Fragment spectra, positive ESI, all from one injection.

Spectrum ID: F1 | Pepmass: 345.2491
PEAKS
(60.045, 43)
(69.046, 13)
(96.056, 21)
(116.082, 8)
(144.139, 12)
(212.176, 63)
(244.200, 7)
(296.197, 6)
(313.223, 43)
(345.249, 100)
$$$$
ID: Neutral losses: CH4O to 313.223. Fragments with one fitting formula: 144.139 C8H18NO+, 116.082 C4H10N3O+, 96.056 C4H6N3+. Collision energy 27.5.

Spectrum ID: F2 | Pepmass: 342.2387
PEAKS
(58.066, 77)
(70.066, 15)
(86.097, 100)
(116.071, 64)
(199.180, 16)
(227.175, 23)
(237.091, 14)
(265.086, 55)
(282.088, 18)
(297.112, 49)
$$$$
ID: Fragments with one fitting formula: 116.071 C5H10NO2+, 86.097 C5H12N+. Often a marker: 86.097 (leucine or isoleucine immonium); isomers are possible. Collision energy 27.5.

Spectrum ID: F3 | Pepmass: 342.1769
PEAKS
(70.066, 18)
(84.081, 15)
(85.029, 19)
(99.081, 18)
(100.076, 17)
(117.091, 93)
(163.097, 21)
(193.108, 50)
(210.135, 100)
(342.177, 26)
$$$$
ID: Neutral losses: C5H8O4 to 210.135. Fragments with one fitting formula: 163.097 C7H15O4+, 117.091 C6H13O2+, 100.076 C5H10NO+, 99.081 C6H11O+, 85.029 C4H5O2+, 84.081 C5H10N+. Often a marker: 84.081 (lysine or pipecolate immonium); isomers are possible. Collision energy 27.5.

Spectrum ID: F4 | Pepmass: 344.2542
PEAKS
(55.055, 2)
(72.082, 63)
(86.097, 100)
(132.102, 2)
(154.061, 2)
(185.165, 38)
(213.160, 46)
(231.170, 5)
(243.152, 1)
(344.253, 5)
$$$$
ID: [M+H]+ of C17H33N3O4; a weak lead is Val-Leu-Ile, CCC(C)C(NC(=O)C(CC(C)C)NC(=O)C(N)C(C)C)C(=O)O or something close to it. Class: Polypeptides. Confidence 0.52. Collision energy 27.5.
Peaks: m/z 72.082 C4H10N+ | m/z 86.097 C5H12N+ | m/z 185.165 C10H21N2O+ (C7H13NO3 lost) | m/z 213.160 C11H21N2O2+ (C6H13NO2 lost) | m/z 231.170 C11H23N2O3+ (C6H11NO lost) | m/z 344.253 C17H34N3O4+ (precursor)
Possible structures for C17H33N3O4 [M+H]+ (probability): Val-Ile-Ile, CCC(C)C(NC(=O)C(NC(=O)C(N)C(C)C)C(C)CC)C(=O)O 0.06 | Val-Ile-Leu, CCC(C)C(NC(=O)C(N)C(C)C)C(=O)NC(CC(C)C)C(=O)O 0.04 | Val-Leu-Ile, CCC(C)C(NC(=O)C(CC(C)C)NC(=O)C(N)C(C)C)C(=O)O 0.03 | none of these 0.87

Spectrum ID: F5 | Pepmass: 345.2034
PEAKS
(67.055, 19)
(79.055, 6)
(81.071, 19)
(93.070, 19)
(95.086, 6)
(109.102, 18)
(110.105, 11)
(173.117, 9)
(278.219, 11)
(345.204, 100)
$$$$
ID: Ion formula probably C19H30NaO4+. Confidence 0.87. Collision energy 27.5.
Peaks: m/z 67.055 C5H7+ | m/z 79.055 C6H7+ | m/z 81.071 C6H9+ | m/z 93.070 C7H9+ | m/z 95.086 C7H11+ | m/z 109.102 C8H13+ | m/z 173.117 C9H17O3+ (C10H13NaO lost) | m/z 345.204 C19H30NaO4+ (precursor)
Possible structures for C19H30O4 [M+Na]+ (probability): Rapanone, CCCCCCCCCCCCCC1=C(O)C(=O)C=C(O)C1=O 0.07 | 1-(3,5-dihydroxyphenyl)-12-hydroxytridecan-2-one, CC(O)CCCCCCCCCC(=O)Cc1cc(O)cc(O)c1 0.03 | none of these 0.90

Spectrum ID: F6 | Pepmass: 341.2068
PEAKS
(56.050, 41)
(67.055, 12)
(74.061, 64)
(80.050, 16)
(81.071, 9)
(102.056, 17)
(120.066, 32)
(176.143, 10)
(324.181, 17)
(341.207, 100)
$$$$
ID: Ion C17H29N2O5+, likely [M+H]+ of C17H28N2O5; structure open. Class: Carboxylic acids and derivatives. Confidence 0.79. Collision energy 27.5.
Peaks: m/z 56.050 C3H6N+ | m/z 67.055 C5H7+ | m/z 74.061 C3H8NO+ | m/z 80.050 C5H6N+ | m/z 81.071 C6H9+ | m/z 102.056 C4H8NO2+ | m/z 120.066 C4H10NO3+ | m/z 176.143 C12H18N+ (C5H11NO5 lost) | m/z 324.181 C17H26NO5+ (NH3 lost) | m/z 341.207 C17H29N2O5+ (precursor)

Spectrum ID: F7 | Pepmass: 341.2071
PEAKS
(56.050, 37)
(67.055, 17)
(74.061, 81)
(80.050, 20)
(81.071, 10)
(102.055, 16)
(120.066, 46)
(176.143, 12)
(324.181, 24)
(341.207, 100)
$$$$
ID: Ion C17H29N2O5+, likely [M+H]+ of C17H28N2O5; structure open. Class: Carboxylic acids and derivatives. Confidence 0.79. Collision energy 27.5.
Peaks: m/z 56.050 C3H6N+ | m/z 67.055 C5H7+ | m/z 74.061 C3H8NO+ | m/z 80.050 C5H6N+ | m/z 81.071 C6H9+ | m/z 102.055 C4H8NO2+ | m/z 120.066 C4H10NO3+ | m/z 176.143 C12H18N+ (C5H11NO5 lost) | m/z 324.181 C17H26NO5+ (NH3 lost) | m/z 341.207 C17H29N2O5+ (precursor)

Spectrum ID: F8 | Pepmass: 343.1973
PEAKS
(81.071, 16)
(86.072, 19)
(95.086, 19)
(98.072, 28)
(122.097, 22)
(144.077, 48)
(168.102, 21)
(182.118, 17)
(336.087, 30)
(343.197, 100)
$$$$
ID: Fragments with one fitting formula: 144.077 C5H10N3O2+, 122.097 C8H12N+, 95.086 C7H11+, 81.071 C6H9+. Collision energy 27.5.

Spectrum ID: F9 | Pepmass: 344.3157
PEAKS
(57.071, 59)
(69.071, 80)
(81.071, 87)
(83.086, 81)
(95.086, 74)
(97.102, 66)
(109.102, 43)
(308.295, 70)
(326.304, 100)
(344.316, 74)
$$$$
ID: Composition C20H42NO3+; not identified further. Class: Fatty Acyls. Confidence 1.00. Collision energy 27.5.
Peaks: m/z 57.071 C4H9+ | m/z 69.071 C5H9+ | m/z 81.071 C6H9+ | m/z 83.086 C6H11+ | m/z 95.086 C7H11+ | m/z 97.102 C7H13+ | m/z 109.102 C8H13+ | m/z 308.295 C20H38NO+ (2 H2O lost) | m/z 344.316 C20H42NO3+ (precursor)

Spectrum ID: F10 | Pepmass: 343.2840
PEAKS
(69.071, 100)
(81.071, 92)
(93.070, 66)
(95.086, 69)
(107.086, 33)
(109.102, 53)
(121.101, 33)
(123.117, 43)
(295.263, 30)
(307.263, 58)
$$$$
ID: Ion C20H39O4+, likely [M+H]+ of C20H38O4; structure open. Confidence 0.77. Collision energy 27.5.
Peaks: m/z 69.071 C5H9+ | m/z 81.071 C6H9+ | m/z 93.070 C7H9+ | m/z 95.086 C7H11+ | m/z 107.086 C8H11+ | m/z 109.102 C8H13+ | m/z 121.101 C9H13+ | m/z 123.117 C9H15+ | m/z 295.263 C19H35O2+ (CH4O2 lost) | m/z 307.263 C20H35O2+ (2 H2O lost)

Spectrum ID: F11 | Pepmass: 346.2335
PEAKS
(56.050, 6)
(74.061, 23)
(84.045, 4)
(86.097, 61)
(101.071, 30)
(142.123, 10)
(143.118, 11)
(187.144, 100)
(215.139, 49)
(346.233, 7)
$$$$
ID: [M+H]+ of C16H31N3O5; a weak lead is Thr-Ile-Leu, CCC(C)C(NC(=O)C(N)C(C)O)C(=O)NC(CC(C)C)C(=O)O or something close to it. Class: Polypeptides. Confidence 0.51. Collision energy 27.5.
Peaks: m/z 56.050 C3H6N+ | m/z 74.061 C3H8NO+ | m/z 84.045 C4H6NO+ | m/z 86.097 C5H12N+ | m/z 101.071 C4H9N2O+ | m/z 142.123 C8H16NO+ | m/z 143.118 C7H15N2O+ | m/z 187.144 C9H19N2O2+ (C7H13NO3 lost) | m/z 215.139 C10H19N2O3+ (C6H13NO2 lost) | m/z 346.233 C16H32N3O5+ (precursor)
Possible structures for C16H31N3O5 [M+H]+ (probability): Thr-Ile-Leu, CCC(C)C(NC(=O)C(N)C(C)O)C(=O)NC(CC(C)C)C(=O)O 0.09 | Thr-Ile-Ile, CCC(C)C(NC(=O)C(NC(=O)C(N)C(C)O)C(C)CC)C(=O)O 0.05 | Thr-Leu-Leu, CC(C)CC(NC(=O)C(CC(C)C)NC(=O)C(N)C(C)O)C(=O)O 0.05 | Thr-Leu-Ile, CCC(C)C(NC(=O)C(CC(C)C)NC(=O)C(N)C(C)O)C(=O)O 0.04 | none of these 0.77

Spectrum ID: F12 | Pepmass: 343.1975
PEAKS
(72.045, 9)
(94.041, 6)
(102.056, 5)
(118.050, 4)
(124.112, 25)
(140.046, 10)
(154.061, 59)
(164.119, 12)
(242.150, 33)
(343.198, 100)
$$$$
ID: Ion C15H27N4O5+, likely [M+H]+ of C15H26N4O5; structure open. Confidence 0.84. Collision energy 27.5.
Peaks: m/z 72.045 C3H6NO+ | m/z 94.041 C4H4N3+ | m/z 102.056 C4H8NO2+ | m/z 118.050 C4H8NO3+ | m/z 124.112 C8H14N+ | m/z 140.046 C5H6N3O2+ | m/z 154.061 C6H8N3O2+ (C9H19NO3 lost) | m/z 164.119 C9H14N3+ (C6H13NO5 lost) | m/z 242.150 C11H20N3O3+ (C4H7NO2 lost) | m/z 343.198 C15H27N4O5+ (precursor)

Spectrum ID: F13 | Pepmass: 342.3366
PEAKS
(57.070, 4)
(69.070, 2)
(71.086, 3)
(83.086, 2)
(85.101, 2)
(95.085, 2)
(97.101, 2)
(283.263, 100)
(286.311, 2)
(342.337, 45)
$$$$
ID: [M]+ of C21H44NO2; probably hexadecanoylcholine, CCCCCCCCCCCCCCCC(=O)OCC[N+](C)(C)C or a near isomer. Class: Organonitrogen compounds. Confidence 0.71. Collision energy 27.5.
Peaks: m/z 283.263 C18H35O2+ (C3H9N lost) | m/z 342.337 C21H44NO2+ (precursor)
Possible structures for C21H44NO2 [M]+ (probability): hexadecanoylcholine, CCCCCCCCCCCCCCCC(=O)OCC[N+](C)(C)C 0.71 | none of these 0.29

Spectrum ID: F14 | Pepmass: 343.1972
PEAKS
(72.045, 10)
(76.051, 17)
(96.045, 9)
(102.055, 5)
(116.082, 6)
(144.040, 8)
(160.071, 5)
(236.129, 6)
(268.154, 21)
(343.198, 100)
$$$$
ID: Fragments with one fitting formula: 116.082 C4H10N3O+, 102.055 C4H8NO2+, 96.045 C5H6NO+. Collision energy 27.5.

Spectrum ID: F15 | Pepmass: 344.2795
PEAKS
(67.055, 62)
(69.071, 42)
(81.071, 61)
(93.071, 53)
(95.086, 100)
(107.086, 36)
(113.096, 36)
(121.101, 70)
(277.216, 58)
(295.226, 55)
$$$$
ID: Ion C19H38NO4+, likely [M+NH4]+ of C19H34O4; structure open. Confidence 0.83. Collision energy 27.5.
Peaks: m/z 67.055 C5H7+ | m/z 69.071 C5H9+ | m/z 81.071 C6H9+ | m/z 93.071 C7H9+ | m/z 95.086 C7H11+ | m/z 107.086 C8H11+ | m/z 113.096 C7H13O+ | m/z 121.101 C9H13+ | m/z 277.216 C18H29O2+ (CH9NO2 lost) | m/z 295.226 C18H31O3+ (CH7NO lost)

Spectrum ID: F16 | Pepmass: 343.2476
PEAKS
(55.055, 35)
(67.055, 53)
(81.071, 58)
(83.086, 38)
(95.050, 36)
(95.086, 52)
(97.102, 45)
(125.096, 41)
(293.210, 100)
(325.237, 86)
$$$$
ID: Ion C19H35O5+, likely [M+H]+ of C19H34O5; structure open. Confidence 0.88. Collision energy 27.5.
Peaks: m/z 55.055 C4H7+ | m/z 67.055 C5H7+ | m/z 81.071 C6H9+ | m/z 83.086 C6H11+ | m/z 95.050 C6H7O+ | m/z 95.086 C7H11+ | m/z 97.102 C7H13+ | m/z 125.096 C8H13O+ | m/z 325.237 C19H33O4+ (H2O lost)
Possible structures for C19H34O5 [M+H]+ (probability): 13-Hydroxy-9-methoxy-10-oxo-11-octadecenoic acid, CCCCCC(O)C=CC(=O)C(CCCCCCCC(=O)O)OC 0.09 | none of these 0.91

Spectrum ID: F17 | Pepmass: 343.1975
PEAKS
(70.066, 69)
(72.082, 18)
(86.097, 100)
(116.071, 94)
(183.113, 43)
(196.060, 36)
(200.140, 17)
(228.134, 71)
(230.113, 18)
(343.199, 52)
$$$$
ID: [M+H]+ of C15H26N4O5; a weak lead is Leu-Asn-Pro, CC(C)CC(N)C(=O)NC(CC(N)=O)C(=O)N1CCCC1C(=O)O or something close to it. Class: Polypeptides. Confidence 0.50. Collision energy 27.5.
Peaks: m/z 70.066 C4H8N+ | m/z 72.082 C4H10N+ | m/z 86.097 C5H12N+ | m/z 116.071 C5H10NO2+ | m/z 183.113 C9H15N2O2+ (C6H12N2O3 lost) | m/z 196.060 C9H10NO4+ (C6H17N3O lost) | m/z 200.140 C9H18N3O2+ (C6H9NO3 lost) | m/z 228.134 C10H18N3O3+ (C5H9NO2 lost) | m/z 230.113 C9H16N3O4+ (C6H11NO lost) | m/z 343.199 C15H27N4O5+ (precursor)
Possible structures for C15H26N4O5 [M+H]+ (probability): Leu-Asn-Pro, CC(C)CC(N)C(=O)NC(CC(N)=O)C(=O)N1CCCC1C(=O)O 0.50 | Ile-Asn-Pro, CCC(C)C(N)C(=O)NC(CC(N)=O)C(=O)N1CCCC1C(=O)O 0.08 | none of these 0.42

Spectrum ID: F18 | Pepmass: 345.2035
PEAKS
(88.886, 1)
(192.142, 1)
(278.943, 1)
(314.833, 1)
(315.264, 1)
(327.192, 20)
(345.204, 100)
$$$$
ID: Ion formula probably C19H30NaO4+. Collision energy 27.5.

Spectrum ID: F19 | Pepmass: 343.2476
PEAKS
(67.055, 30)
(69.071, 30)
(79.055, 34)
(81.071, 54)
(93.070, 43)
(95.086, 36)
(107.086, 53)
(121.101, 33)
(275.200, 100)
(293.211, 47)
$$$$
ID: Ion C19H35O5+, likely [M+H]+ of C19H34O5; structure open. Confidence 0.83. Collision energy 27.5.
Peaks: m/z 67.055 C5H7+ | m/z 69.071 C5H9+ | m/z 79.055 C6H7+ | m/z 81.071 C6H9+ | m/z 93.070 C7H9+ | m/z 95.086 C7H11+ | m/z 107.086 C8H11+ | m/z 121.101 C9H13+ | m/z 275.200 C18H27O2+ (CH8O3 lost) | m/z 293.211 C18H29O3+ (CH6O2 lost)

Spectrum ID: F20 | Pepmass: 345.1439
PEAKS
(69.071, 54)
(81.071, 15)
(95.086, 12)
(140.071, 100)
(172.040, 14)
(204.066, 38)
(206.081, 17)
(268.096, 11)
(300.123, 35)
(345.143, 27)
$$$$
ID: Neutral losses: CH3NO to 300.123. Fragments with one fitting formula: 140.071 C7H10NO2+, 95.086 C7H11+. Collision energy 27.5.

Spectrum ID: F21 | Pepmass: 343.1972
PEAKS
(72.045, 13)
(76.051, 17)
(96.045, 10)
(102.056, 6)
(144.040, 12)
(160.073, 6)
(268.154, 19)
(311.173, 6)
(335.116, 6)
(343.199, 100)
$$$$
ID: Fragments with one fitting formula: 102.056 C4H8NO2+, 96.045 C5H6NO+. Collision energy 27.5.

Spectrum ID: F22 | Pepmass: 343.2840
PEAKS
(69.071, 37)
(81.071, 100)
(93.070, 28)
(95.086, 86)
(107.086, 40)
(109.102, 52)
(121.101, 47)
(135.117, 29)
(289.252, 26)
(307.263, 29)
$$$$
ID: Ion C20H39O4+, likely [M+H]+ of C20H38O4; structure open. Confidence 0.80. Collision energy 27.5.
Peaks: m/z 69.071 C5H9+ | m/z 81.071 C6H9+ | m/z 93.070 C7H9+ | m/z 95.086 C7H11+ | m/z 107.086 C8H11+ | m/z 109.102 C8H13+ | m/z 121.101 C9H13+ | m/z 135.117 C10H15+ | m/z 289.252 C20H33O+ (3 H2O lost) | m/z 307.263 C20H35O2+ (2 H2O lost)

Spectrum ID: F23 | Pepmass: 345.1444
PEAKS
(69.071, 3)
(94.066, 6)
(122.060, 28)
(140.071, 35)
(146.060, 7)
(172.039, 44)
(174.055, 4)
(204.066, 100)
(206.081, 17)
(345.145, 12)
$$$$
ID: Tentative formulas, best first: C18H21N2O5+ 0.76. If right, neutral C18H20N2O5, [M+H]+. Assuming C18H21N2O5+: assigned ions: 206.081 C11H12NO3+, 204.066 C11H10NO3+, 174.055 C10H8NO2+, 172.039 C10H6NO2+, 146.060 C9H8NO+, 140.071 C7H10NO2+, 122.060 C7H8NO+, 94.066 C6H8N+. Collision energy 27.5.

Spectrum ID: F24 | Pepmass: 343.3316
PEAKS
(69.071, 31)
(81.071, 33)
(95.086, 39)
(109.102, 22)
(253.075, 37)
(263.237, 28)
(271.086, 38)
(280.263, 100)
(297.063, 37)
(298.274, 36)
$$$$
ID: Ion formula probably C20H43N2O2+. Confidence 0.69. Collision energy 27.5.
Peaks: m/z 69.071 C5H9+ | m/z 81.071 C6H9+ | m/z 95.086 C7H11+ | m/z 109.102 C8H13+ | m/z 280.263 C18H34NO+ (C2H9NO lost) | m/z 298.274 C18H36NO2+ (C2H7N lost)

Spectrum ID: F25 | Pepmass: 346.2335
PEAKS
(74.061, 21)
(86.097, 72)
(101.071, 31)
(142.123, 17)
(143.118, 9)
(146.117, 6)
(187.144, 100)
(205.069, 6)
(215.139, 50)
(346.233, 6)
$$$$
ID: [M+H]+ of C16H31N3O5; a weak lead is Thr-Leu-Ile, CCC(C)C(NC(=O)C(CC(C)C)NC(=O)C(N)C(C)O)C(=O)O or something close to it. Class: Polypeptides. Confidence 0.52. Collision energy 27.5.
Peaks: m/z 74.061 C3H8NO+ | m/z 86.097 C5H12N+ | m/z 101.071 C4H9N2O+ | m/z 142.123 C8H16NO+ | m/z 143.118 C7H15N2O+ | m/z 146.117 C7H16NO2+ | m/z 187.144 C9H19N2O2+ (C7H13NO3 lost) | m/z 215.139 C10H19N2O3+ (C6H13NO2 lost) | m/z 346.233 C16H32N3O5+ (precursor)
Possible structures for C16H31N3O5 [M+H]+ (probability): Thr-Ile-Ile, CCC(C)C(NC(=O)C(NC(=O)C(N)C(C)O)C(C)CC)C(=O)O 0.13 | Thr-Ile-Leu, CCC(C)C(NC(=O)C(N)C(C)O)C(=O)NC(CC(C)C)C(=O)O 0.07 | Thr-Leu-Ile, CCC(C)C(NC(=O)C(CC(C)C)NC(=O)C(N)C(C)O)C(=O)O 0.05 | none of these 0.75

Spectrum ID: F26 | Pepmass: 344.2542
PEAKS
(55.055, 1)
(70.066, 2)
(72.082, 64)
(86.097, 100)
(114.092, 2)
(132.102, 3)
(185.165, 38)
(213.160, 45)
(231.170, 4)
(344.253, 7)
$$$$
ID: [M+H]+ of C17H33N3O4; a weak lead is Val-Leu-Ile, CCC(C)C(NC(=O)C(CC(C)C)NC(=O)C(N)C(C)C)C(=O)O or something close to it. Class: Polypeptides. Confidence 0.52. Collision energy 27.5.
Peaks: m/z 72.082 C4H10N+ | m/z 86.097 C5H12N+ | m/z 185.165 C10H21N2O+ (C7H13NO3 lost) | m/z 213.160 C11H21N2O2+ (C6H13NO2 lost) | m/z 231.170 C11H23N2O3+ (C6H11NO lost) | m/z 344.253 C17H34N3O4+ (precursor)
Possible structures for C17H33N3O4 [M+H]+ (probability): Val-Ile-Ile, CCC(C)C(NC(=O)C(NC(=O)C(N)C(C)C)C(C)CC)C(=O)O 0.06 | Val-Ile-Leu, CCC(C)C(NC(=O)C(N)C(C)C)C(=O)NC(CC(C)C)C(=O)O 0.04 | Val-Leu-Ile, CCC(C)C(NC(=O)C(CC(C)C)NC(=O)C(N)C(C)C)C(=O)O 0.03 | none of these 0.87

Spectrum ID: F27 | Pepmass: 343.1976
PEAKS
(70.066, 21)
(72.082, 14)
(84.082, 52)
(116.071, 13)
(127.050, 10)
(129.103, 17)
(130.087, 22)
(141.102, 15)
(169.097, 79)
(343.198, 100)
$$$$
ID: Ion C15H27N4O5+, likely [M+H]+ of C15H26N4O5; structure open. Confidence 0.72. Collision energy 27.5.
Peaks: m/z 70.066 C4H8N+ | m/z 72.082 C4H10N+ | m/z 84.082 C5H10N+ | m/z 116.071 C5H10NO2+ | m/z 127.050 C5H7N2O2+ | m/z 129.103 C6H13N2O+ | m/z 130.087 C6H12NO2+ | m/z 141.102 C7H13N2O+ | m/z 169.097 C8H13N2O2+ (C7H14N2O3 lost) | m/z 343.198 C15H27N4O5+ (precursor)

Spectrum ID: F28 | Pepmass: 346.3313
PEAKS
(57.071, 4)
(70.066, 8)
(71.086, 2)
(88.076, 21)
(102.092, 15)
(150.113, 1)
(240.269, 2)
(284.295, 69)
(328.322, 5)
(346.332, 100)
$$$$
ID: [M+H]+ of C20H43NO3; a weak lead is 2-[2-(2-hydroxyethoxy)ethyl-tetradecylamino]ethanol, CCCCCCCCCCCCCCN(CCO)CCOCCO or something close to it. Confidence 0.54. Collision energy 27.5.
Peaks: m/z 57.071 C4H9+ | m/z 70.066 C4H8N+ | m/z 88.076 C4H10NO+ | m/z 102.092 C5H12NO+ | m/z 284.295 C18H38NO+ (C2H6O2 lost) | m/z 328.322 C20H42NO2+ (H2O lost) | m/z 346.332 C20H44NO3+ (precursor)
Possible structures for C20H43NO3 [M+H]+ (probability): 2-[2-(2-hydroxyethoxy)ethyl-tetradecylamino]ethanol, CCCCCCCCCCCCCCN(CCO)CCOCCO 0.54 | none of these 0.46

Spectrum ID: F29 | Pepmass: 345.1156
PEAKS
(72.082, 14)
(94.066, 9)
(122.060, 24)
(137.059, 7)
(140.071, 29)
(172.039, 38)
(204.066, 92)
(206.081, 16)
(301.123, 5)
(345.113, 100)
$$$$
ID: Fragments with one fitting formula: 140.071 C7H10NO2+, 122.060 C7H8NO+, 94.066 C6H8N+. Collision energy 27.5.

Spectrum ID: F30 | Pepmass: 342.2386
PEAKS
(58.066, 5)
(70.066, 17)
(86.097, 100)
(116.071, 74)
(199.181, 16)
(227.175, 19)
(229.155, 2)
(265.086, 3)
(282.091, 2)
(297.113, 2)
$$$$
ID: [M+H]+ of C17H31N3O4; a weak lead is Ile-Ile-Pro, CCC(C)C(N)C(=O)NC(C(=O)N1CCCC1C(=O)O)C(C)CC or something close to it. Class: Carboxylic acids and derivatives. Confidence 0.53. Collision energy 27.5.
Peaks: m/z 58.066 C3H8N+ | m/z 70.066 C4H8N+ | m/z 86.097 C5H12N+ | m/z 116.071 C5H10NO2+ | m/z 199.181 C11H23N2O+ (C6H9NO3 lost) | m/z 227.175 C12H23N2O2+ (C5H9NO2 lost)
Possible structures for C17H31N3O4 [M+H]+ (probability): Ile-Ile-Pro, CCC(C)C(N)C(=O)NC(C(=O)N1CCCC1C(=O)O)C(C)CC 0.25 | Ile-Leu-Pro, CCC(C)C(N)C(=O)NC(CC(C)C)C(=O)N1CCCC1C(=O)O 0.08 | Leu-Ile-Pro, CCC(C)C(NC(=O)C(N)CC(C)C)C(=O)N1CCCC1C(=O)O 0.05 | Leu-Leu-Pro, CC(C)CC(N)C(=O)NC(CC(C)C)C(=O)N1CCCC1C(=O)O 0.05 | none of these 0.57

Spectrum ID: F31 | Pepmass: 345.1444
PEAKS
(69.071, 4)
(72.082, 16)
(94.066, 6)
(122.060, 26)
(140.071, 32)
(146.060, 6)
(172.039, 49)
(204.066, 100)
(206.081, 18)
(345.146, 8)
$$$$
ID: Ion formula probably C18H21N2O5+. The call may need more than this one scan. Confidence 0.65. Collision energy 27.5.
Peaks: m/z 69.071 C5H9+ | m/z 72.082 C4H10N+ | m/z 94.066 C6H8N+ | m/z 122.060 C7H8NO+ | m/z 140.071 C7H10NO2+ | m/z 146.060 C9H8NO+ (C9H13NO4 lost) | m/z 172.039 C10H6NO2+ (C8H15NO3 lost) | m/z 204.066 C11H10NO3+ (C7H11NO2 lost) | m/z 206.081 C11H12NO3+ (C7H9NO2 lost) | m/z 345.146 C18H21N2O5+ (precursor)
Possible structures for C18H20N2O5 [M+H]+ (probability): Tyr-Tyr, NC(Cc1ccc(O)cc1)C(=O)NC(Cc1ccc(O)cc1)C(=O)O 0.52 | none of these 0.48

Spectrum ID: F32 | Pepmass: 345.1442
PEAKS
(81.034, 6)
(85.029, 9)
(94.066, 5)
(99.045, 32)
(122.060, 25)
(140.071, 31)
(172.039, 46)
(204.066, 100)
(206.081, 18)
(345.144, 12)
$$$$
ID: Tentative formulas, best first: C18H21N2O5+ 0.70. If right, neutral C18H20N2O5, [M+H]+. Assuming C18H21N2O5+: main product ions: 206.081 C11H12NO3+, 204.066 C11H10NO3+, 172.039 C10H6NO2+, 140.071 C7H10NO2+, 122.060 C7H8NO+, 99.045 C5H7O2+, 94.066 C6H8N+, 85.029 C4H5O2+, 81.034 C5H5O+. Collision energy 27.5.

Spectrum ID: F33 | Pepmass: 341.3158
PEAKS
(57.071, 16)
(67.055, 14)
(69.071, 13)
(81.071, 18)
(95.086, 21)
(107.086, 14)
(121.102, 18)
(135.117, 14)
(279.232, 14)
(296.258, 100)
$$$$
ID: Neutral losses: C2H7N to 296.258. Fragments with one fitting formula: 135.117 C10H15+, 121.102 C9H13+, 107.086 C8H11+, 95.086 C7H11+. Tentative formulas, best first: C20H41N2O2+ 0.42. Collision energy 27.5.

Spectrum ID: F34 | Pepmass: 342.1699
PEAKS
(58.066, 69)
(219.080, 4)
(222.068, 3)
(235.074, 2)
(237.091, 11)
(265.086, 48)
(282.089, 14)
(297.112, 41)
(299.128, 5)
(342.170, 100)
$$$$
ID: Composition C20H24NO4+; not identified further. Class: Aporphines. Confidence 1.00. Collision energy 27.5.
Peaks: m/z 58.066 C3H8N+ | m/z 237.091 C16H13O2+ (C4H11NO2 lost) | m/z 265.086 C17H13O3+ (C3H11NO lost) | m/z 282.089 C17H14O4+• | m/z 297.112 C18H17O4+ (C2H7N lost) | m/z 299.128 C18H19O4+ (C2H5N lost) | m/z 342.170 C20H24NO4+ (precursor)
Possible structures for C20H23NO4 [M+H]+ (probability): Magnoflorine, COc1cc2c3c(c1[O-])-c1c(ccc(OC)c1O)CC3[N+](C)(C)CC2 0.30 | none of these 0.70

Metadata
Study organism: Astragalus membranaceus
Instrument: Q Exactive
Data set: Reference metabolome of Astragalus membranaceus, several tissues, redundant spectra removed
